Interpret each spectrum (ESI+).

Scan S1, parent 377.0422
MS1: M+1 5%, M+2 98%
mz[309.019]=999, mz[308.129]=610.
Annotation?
Likely inorganic or metal-containing ion. A better scan would help confirm this. (p = 0.78). Eluted at 3367 s. Collision energy 35.

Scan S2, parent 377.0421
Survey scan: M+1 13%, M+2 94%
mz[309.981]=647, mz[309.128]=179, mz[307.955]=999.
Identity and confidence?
Likely inorganic or metal-containing ion. A better scan would help confirm this. (p = 0.78). Eluted at 3376 s. Collision energy 35.

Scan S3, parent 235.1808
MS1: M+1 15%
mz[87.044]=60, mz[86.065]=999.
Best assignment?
Best ion formula, uncertain: C14H23N2O+. Some main peaks are unassigned, so the spectrum may be mixed. Eluted at 3385 s. Collision energy 35.

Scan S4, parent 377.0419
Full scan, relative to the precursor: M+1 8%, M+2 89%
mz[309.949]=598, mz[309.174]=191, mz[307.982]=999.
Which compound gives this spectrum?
Likely inorganic or metal-containing ion. A better scan would help confirm this. (p = 0.78). Eluted at 3392 s. Collision energy 35.

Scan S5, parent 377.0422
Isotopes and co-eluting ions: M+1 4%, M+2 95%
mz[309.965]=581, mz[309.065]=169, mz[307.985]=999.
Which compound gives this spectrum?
Likely inorganic or metal-containing ion. (p = 0.80). Eluted at 3365 s. Collision energy 35.

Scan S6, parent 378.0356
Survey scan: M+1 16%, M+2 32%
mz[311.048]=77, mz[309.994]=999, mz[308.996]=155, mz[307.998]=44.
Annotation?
Likely inorganic or metal-containing ion. A better scan would help confirm this. (p = 0.78). Eluted at 3388 s. Collision energy 35.

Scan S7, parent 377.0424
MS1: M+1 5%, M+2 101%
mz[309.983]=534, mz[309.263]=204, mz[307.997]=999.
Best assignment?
Likely inorganic or metal-containing ion. A better scan would help confirm this. (p = 0.78). Eluted at 3378 s. Collision energy 35.

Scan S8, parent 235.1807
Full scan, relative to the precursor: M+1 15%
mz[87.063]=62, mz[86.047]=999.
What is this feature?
Best ion formula, uncertain: C14H23N2O+. (p = 0.66). Eluted at 3388 s. Collision energy 35.

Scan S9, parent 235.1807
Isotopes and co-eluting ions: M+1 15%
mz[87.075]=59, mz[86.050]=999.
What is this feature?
Best ion formula, uncertain: C14H23N2O+. Some main peaks are unassigned, so the spectrum may be mixed. Eluted at 3367 s. Collision energy 35.

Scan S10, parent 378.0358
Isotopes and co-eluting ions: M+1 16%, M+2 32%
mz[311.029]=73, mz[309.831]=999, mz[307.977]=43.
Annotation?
Likely inorganic or metal-containing ion. A better scan would help confirm this. (p = 0.78). Eluted at 3384 s. Collision energy 35.

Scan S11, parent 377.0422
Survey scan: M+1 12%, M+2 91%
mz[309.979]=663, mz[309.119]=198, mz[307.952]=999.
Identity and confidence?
Likely inorganic or metal-containing ion. A better scan would help confirm this. (p = 0.78). Eluted at 3382 s. Collision energy 35.

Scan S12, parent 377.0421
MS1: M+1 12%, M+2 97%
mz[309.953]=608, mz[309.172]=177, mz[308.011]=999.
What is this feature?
Likely inorganic or metal-containing ion. A better scan would help confirm this. (p = 0.78). Eluted at 3369 s. Collision energy 35.

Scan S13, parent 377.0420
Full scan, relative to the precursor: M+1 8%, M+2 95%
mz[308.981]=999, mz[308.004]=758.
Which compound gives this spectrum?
Likely inorganic or metal-containing ion. A better scan would help confirm this. (p = 0.78). Eluted at 3389 s. Collision energy 35.

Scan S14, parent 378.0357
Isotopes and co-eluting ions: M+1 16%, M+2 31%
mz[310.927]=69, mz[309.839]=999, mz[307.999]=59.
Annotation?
Likely inorganic or metal-containing ion. A better scan would help confirm this. (p = 0.78). Eluted at 3390 s. Collision energy 35.

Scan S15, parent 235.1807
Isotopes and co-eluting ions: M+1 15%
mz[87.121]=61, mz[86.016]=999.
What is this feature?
Best ion formula, uncertain: C14H23N2O+. (p = 0.55). Eluted at 3383 s. Collision energy 35.

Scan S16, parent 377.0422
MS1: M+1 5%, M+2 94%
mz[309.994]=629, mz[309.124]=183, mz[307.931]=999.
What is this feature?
Likely inorganic or metal-containing ion. A better scan would help confirm this. (p = 0.78). Eluted at 3373 s. Collision energy 35.

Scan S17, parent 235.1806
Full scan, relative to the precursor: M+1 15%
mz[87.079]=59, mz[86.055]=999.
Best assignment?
Best ion formula, uncertain: C14H23N2O+. Some main peaks are unassigned, so the spectrum may be mixed. Eluted at 3392 s. Collision energy 35.

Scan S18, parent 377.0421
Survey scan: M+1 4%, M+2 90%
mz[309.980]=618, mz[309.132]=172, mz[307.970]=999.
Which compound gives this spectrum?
Likely inorganic or metal-containing ion. A better scan would help confirm this. (p = 0.78). Eluted at 3380 s. Collision energy 35.

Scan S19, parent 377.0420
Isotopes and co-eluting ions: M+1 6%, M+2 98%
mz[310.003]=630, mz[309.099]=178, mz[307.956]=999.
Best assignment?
Likely inorganic or metal-containing ion. A better scan would help confirm this. (p = 0.78). Eluted at 3383 s. Collision energy 35.

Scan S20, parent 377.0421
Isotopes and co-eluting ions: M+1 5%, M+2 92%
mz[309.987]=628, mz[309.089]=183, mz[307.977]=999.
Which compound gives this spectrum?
Likely inorganic or metal-containing ion. A better scan would help confirm this. (p = 0.78). Eluted at 3375 s. Collision energy 35.

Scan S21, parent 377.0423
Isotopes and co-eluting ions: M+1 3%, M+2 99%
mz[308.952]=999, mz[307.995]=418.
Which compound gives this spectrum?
Likely inorganic or metal-containing ion. A better scan would help confirm this. (p = 0.78). Eluted at 3371 s. Collision energy 35.

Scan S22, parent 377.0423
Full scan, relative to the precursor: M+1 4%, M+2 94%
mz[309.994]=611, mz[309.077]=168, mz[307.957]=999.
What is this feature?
Likely inorganic or metal-containing ion. A better scan would help confirm this. (p = 0.78). Eluted at 3385 s. Collision energy 35.

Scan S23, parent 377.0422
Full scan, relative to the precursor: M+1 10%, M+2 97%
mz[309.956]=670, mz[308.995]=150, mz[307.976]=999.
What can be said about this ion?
Likely inorganic or metal-containing ion. A better scan would help confirm this. (p = 0.78). Eluted at 3387 s. Collision energy 35.

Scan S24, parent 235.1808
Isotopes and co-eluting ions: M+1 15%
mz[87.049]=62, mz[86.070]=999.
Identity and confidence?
Best ion formula, uncertain: C14H23N2O+. Some main peaks are unassigned, so the spectrum may be mixed. Eluted at 3376 s. Collision energy 35.

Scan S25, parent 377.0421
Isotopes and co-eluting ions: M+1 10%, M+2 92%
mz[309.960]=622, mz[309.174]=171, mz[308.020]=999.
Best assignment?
Likely inorganic or metal-containing ion. A better scan would help confirm this. (p = 0.78). Eluted at 3390 s. Collision energy 35.

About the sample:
Listed for the study as a whole: Jatropha curcas, blank sample
Mass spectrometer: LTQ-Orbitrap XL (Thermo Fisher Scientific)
Run details: isolate: KDRI2022_SE15_JC0004; dev stage: stage 4; organism: Jatropha curcas; tissue: fruit
Dataset: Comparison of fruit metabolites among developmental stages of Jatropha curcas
